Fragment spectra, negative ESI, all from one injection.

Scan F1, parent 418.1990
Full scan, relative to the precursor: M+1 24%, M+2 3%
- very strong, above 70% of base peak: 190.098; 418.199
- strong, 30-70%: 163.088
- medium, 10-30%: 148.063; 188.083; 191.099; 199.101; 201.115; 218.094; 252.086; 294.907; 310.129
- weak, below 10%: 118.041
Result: Likely formula C22H25N7O2 ([M-H]-, ion C22H24N7O2-). (p = 0.75). Elutes at 5.4 min.
Fragment ions: m/z 418.199 C22H24N7O2- (precursor); m/z 218.094 C11H12N3O2-; m/z 201.115 C11H13N4-; m/z 199.101 C13H13NO-•; m/z 190.098 C10H12N3O-; m/z 188.083 C10H10N3O-; m/z 163.088 C9H11N2O-; m/z 148.063 C6H6N5-; m/z 118.041 C6H4N3-

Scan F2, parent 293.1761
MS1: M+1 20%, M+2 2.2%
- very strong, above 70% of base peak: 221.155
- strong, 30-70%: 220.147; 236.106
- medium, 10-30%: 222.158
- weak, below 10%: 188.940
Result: Tentatively CC(C)(C)C1=CC(O)(CCC(=O)O)C=C(C(C)(C)C)C1=O or a related isomer (C17H26O4, [M-H]-). Class: Prenol lipids. (p = 0.51). Elutes at 5.5 min.
Fragment ions: m/z 236.106 C13H16O4-•; m/z 221.155 C14H21O2-; m/z 220.147 C14H20O2-•
Structure candidates for C17H26O4 [M-H]-, most likely first: CC(C)(C)C1=CC(O)(CCC(=O)O)C=C(C(C)(C)C)C1=O 44%; 2-(3,5-ditert-butyl-4-hydroxyphenoxy)propanoic acid, CC(Oc1cc(C(C)(C)C)c(O)c(C(C)(C)C)c1)C(=O)O 10%; not listed 46%

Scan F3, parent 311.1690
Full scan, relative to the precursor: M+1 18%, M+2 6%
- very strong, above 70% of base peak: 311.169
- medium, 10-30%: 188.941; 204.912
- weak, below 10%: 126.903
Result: Best ion formula, uncertain: C17H27O3S-. This scan alone may not settle the call. Elutes at 6.9 min.

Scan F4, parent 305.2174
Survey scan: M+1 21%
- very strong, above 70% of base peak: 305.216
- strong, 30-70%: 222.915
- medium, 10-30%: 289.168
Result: Best ion formula, uncertain: C16H33O3S-. Another ion of the same compound would help confirm this. Elutes at 7.0 min.

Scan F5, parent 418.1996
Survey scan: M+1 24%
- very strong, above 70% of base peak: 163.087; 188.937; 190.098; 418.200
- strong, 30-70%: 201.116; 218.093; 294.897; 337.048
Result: Best ion formula, uncertain: C22H24N7O2-. (p = 0.66). Elutes at 5.2 min.
Fragment ions: m/z 418.200 C22H24N7O2- (precursor); m/z 218.093 C11H12N3O2-; m/z 201.116 C13H15NO-•; m/z 190.098 C10H12N3O-; m/z 163.087 C9H11N2O-
Structure candidates for C22H25N7O2 [M-H]-, most likely first: Cn1cc(-c2[nH]c3cc(NC(=O)C(N)C4CCCCC4)cc4c3c2C=NNC4=O)cn1 30%; not listed 70%

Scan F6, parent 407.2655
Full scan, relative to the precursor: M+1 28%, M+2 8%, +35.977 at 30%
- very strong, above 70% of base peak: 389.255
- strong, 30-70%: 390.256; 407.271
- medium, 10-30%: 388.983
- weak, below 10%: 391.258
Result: Best ion formula, uncertain: C20H39O8-. This scan alone may not settle the call. (p = 0.80). Elutes at 8.5 min.
Fragment ions: m/z 389.255 C20H37O7-

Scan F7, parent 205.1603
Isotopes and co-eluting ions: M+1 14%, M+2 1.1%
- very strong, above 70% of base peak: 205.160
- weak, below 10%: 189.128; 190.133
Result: Composition C14H21O-; not identified further. This scan alone may not settle the call. Elutes at 8.3 min.

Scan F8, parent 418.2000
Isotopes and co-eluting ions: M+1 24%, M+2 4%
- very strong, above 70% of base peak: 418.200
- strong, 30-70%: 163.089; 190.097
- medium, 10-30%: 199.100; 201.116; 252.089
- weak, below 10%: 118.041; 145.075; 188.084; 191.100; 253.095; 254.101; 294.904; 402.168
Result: Likely formula C22H25N7O2 ([M-H]-, ion C22H24N7O2-). (p = 0.73). Elutes at 5.4 min.
Fragment ions: m/z 418.200 C22H24N7O2- (precursor); m/z 402.168 C21H20N7O2-; m/z 252.089 C13H10N5O-; m/z 201.116 C13H15NO-•; m/z 199.100 C13H13NO-•; m/z 190.097 C8H10N6-•; m/z 188.084 C12H12O2-•; m/z 163.089 C9H11N2O-; m/z 118.041 C6H4N3-

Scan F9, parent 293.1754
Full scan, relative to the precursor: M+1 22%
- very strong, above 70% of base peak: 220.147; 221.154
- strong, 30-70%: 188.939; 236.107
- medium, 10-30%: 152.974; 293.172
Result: Tentatively CC(C)(C)C1=CC(O)(CCC(=O)O)C=C(C(C)(C)C)C1=O or a related isomer (C17H26O4, [M-H]-). (p = 0.51). Elutes at 5.3 min.
Fragment ions: m/z 221.154 C14H21O2-; m/z 220.147 C14H20O2-•
Structure candidates for C17H26O4 [M-H]-, most likely first: CC(C)(C)C1=CC(O)(CCC(=O)O)C=C(C(C)(C)C)C1=O 43%; 2-(3,5-ditert-butyl-4-hydroxyphenoxy)propanoic acid, CC(Oc1cc(C(C)(C)C)c(O)c(C(C)(C)C)c1)C(=O)O 10%; not listed 47%

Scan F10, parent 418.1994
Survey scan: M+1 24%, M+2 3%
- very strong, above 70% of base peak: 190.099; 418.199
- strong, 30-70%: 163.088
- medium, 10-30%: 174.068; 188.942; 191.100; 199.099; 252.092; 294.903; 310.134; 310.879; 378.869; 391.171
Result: Likely formula C22H25N7O2 ([M-H]-, ion C22H24N7O2-). (p = 0.73). Elutes at 5.3 min.
Fragment ions: m/z 418.199 C22H24N7O2- (precursor); m/z 199.099 C11H11N4-; m/z 190.099 C10H12N3O-; m/z 174.068 C11H10O2-•; m/z 163.088 C9H11N2O-

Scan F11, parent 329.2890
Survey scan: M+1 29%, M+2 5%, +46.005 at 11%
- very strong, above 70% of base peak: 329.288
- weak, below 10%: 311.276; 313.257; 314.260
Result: Best ion formula, uncertain: C20H41OS-. This scan alone may not settle the call. Elutes at 8.7 min.

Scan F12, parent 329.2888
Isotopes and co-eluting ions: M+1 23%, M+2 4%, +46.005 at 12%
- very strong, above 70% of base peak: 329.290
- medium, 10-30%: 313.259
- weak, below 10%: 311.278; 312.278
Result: Best ion formula, uncertain: C20H41OS-. This scan alone may not settle the call. (p = 0.78). Elutes at 8.6 min.
Fragment ions: m/z 329.290 C20H41OS- (precursor); m/z 313.259 C19H37OS-; m/z 311.278 C20H39S-

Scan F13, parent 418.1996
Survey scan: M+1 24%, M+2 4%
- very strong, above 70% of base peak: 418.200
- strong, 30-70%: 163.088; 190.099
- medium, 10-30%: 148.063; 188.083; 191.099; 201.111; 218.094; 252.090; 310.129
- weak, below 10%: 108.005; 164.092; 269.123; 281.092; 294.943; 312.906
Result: Likely formula C22H25N7O2 ([M-H]-, ion C22H24N7O2-). (p = 0.73). Elutes at 5.4 min.
Fragment ions: m/z 418.200 C22H24N7O2- (precursor); m/z 281.092 C14H11N5O2-•; m/z 218.094 C11H12N3O2-; m/z 201.111 C6H13N6O2-; m/z 190.099 C10H12N3O-; m/z 188.083 C10H10N3O-; m/z 163.088 C9H11N2O-; m/z 148.063 C6H6N5-

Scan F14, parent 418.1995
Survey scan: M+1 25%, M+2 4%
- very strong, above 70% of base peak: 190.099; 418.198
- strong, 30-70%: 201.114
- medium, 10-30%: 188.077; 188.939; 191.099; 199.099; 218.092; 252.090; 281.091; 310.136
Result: Likely formula C22H25N7O2 ([M-H]-, ion C22H24N7O2-). This scan alone may not settle the call. (p = 0.71). Elutes at 5.3 min.
Fragment ions: m/z 418.198 C22H24N7O2- (precursor); m/z 281.091 C14H11N5O2-•; m/z 252.090 C13H10N5O-; m/z 218.092 C9H10N6O-•; m/z 201.114 C11H13N4-; m/z 199.099 C11H11N4-; m/z 190.099 C10H12N3O-

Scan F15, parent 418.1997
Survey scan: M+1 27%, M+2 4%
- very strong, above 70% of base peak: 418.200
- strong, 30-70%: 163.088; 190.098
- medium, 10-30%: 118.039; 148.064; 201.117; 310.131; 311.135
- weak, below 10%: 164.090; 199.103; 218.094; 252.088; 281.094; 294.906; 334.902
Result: Likely formula C22H25N7O2 ([M-H]-, ion C22H24N7O2-). (p = 0.73). Elutes at 5.4 min.
Fragment ions: m/z 418.200 C22H24N7O2- (precursor); m/z 310.131 C16H16N5O2-; m/z 218.094 C11H12N3O2-; m/z 201.117 C13H15NO-•; m/z 190.098 C10H12N3O-; m/z 163.088 C9H11N2O-; m/z 148.064 C8H8N2O-•

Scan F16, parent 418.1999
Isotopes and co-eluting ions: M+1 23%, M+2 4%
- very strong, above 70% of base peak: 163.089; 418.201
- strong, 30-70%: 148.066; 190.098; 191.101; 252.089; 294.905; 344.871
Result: Best ion formula, uncertain: C22H24N7O2-. This scan alone may not settle the call. Elutes at 5.3 min.

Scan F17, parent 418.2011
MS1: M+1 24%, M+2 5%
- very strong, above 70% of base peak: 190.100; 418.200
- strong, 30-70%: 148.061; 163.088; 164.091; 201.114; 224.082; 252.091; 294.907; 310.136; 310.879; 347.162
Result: Best ion formula, uncertain: C22H24N7O2-. This scan alone may not settle the call. (p = 0.84). Elutes at 5.3 min.
Fragment ions: m/z 418.200 C22H24N7O2- (precursor); m/z 347.162 C19H19N6O-; m/z 252.091 C15H12N2O2-•; m/z 224.082 C13H10N3O-; m/z 201.114 C11H13N4-; m/z 190.100 C12H14O2-•; m/z 163.088 C9H11N2O-

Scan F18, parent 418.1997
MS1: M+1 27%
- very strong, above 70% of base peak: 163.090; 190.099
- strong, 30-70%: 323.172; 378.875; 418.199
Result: Best ion formula, uncertain: C22H24N7O2-. This scan alone may not settle the call. Elutes at 5.1 min.

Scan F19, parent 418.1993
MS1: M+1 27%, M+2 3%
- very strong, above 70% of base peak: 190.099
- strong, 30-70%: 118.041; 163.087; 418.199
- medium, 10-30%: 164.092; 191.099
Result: Best ion formula, uncertain: C22H24N7O2-. This scan alone may not settle the call. (p = 0.84). Elutes at 5.2 min.
Fragment ions: m/z 418.199 C22H24N7O2- (precursor); m/z 190.099 C10H12N3O-; m/z 163.087 C7H9N5-•; m/z 118.041 C6H4N3-

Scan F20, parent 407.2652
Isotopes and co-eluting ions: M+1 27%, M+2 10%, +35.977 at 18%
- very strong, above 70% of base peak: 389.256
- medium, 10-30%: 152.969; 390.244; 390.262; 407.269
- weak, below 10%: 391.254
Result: Best ion formula, uncertain: C20H39O8-. This scan alone may not settle the call. (p = 0.80). Elutes at 8.2 min.
Fragment ions: m/z 407.269 C20H39O8- (precursor); m/z 389.256 C20H37O7-; m/z 152.969 C2HO8-

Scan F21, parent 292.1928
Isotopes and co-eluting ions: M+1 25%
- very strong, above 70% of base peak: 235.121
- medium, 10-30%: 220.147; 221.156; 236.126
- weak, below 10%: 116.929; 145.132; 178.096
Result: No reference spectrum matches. Candidate ion formulas, none certain: C17H26NO3- (score 0.69, explains 45%). Top candidate: [M-H]- of C17H27NO3. Elutes at 6.3 min.

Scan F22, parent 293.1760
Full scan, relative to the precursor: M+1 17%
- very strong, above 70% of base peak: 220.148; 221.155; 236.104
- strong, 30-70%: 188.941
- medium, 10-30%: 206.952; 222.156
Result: Composition C17H25O4-; not identified further. This scan alone may not settle the call. Elutes at 5.3 min.

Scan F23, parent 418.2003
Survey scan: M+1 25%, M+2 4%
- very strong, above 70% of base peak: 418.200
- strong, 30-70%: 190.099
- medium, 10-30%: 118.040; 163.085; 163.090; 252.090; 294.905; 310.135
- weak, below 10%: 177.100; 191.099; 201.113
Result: Best ion formula, uncertain: C22H24N7O2-. This scan alone may not settle the call. Elutes at 5.3 min.

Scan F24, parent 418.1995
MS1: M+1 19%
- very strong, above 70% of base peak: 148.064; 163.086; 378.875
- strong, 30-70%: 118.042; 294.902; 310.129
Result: Best ion formula, uncertain: C22H24N7O2-. This scan alone may not settle the call. (p = 0.84). Elutes at 5.2 min.
Fragment ions: m/z 163.086 C7H9N5-•; m/z 148.064 C8H8N2O-•; m/z 118.042 C8H6O-•

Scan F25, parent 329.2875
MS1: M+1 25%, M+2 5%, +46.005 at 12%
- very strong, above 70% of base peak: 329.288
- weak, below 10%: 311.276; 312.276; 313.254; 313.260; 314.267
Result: Best ion formula, uncertain: C20H41OS-. This scan alone may not settle the call. Elutes at 8.7 min.

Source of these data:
MS platform: Bruker timsTOF
Run type: blank
Data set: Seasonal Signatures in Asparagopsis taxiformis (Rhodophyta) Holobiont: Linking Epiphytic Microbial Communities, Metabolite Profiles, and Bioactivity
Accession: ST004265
